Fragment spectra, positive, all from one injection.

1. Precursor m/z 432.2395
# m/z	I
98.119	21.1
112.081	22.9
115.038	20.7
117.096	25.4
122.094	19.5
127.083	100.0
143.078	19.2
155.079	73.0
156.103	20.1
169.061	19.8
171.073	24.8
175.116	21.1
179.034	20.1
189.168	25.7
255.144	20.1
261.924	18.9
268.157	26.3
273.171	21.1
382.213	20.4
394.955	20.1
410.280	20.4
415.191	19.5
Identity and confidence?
Fragments with one fitting formula: 156.103 C8H14NO2+. Observed at 177 s.

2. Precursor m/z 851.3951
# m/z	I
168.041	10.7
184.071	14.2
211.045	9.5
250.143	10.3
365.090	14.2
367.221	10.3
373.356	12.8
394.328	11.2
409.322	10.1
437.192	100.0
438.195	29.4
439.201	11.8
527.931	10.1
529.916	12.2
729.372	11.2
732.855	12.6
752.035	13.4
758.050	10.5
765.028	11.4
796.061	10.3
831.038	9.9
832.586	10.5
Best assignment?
Ion formula probably C48H60NaO12+. This scan alone may not settle the call. Observed at 359 s.
Fragment ions: 211.045 = C6H11O8+ | 365.090 = C26H14NaO+ | 367.221 = C22H32NaO3+

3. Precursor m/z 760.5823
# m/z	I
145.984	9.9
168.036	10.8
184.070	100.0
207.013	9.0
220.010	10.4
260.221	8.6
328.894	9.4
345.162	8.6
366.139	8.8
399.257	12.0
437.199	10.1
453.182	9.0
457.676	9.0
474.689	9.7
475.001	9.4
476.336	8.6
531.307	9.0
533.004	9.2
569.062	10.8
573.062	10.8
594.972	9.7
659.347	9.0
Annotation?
Ion formula probably C42H83NO8P+. Observed at 358 s.

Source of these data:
Source given for the study: Homo sapiens
Mass spectrometer: maXis
Preparation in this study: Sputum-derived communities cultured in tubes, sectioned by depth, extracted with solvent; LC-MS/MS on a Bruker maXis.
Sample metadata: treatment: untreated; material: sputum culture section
Title: 3D WinCF Tubes
Tags: cystic fibrosis
Repository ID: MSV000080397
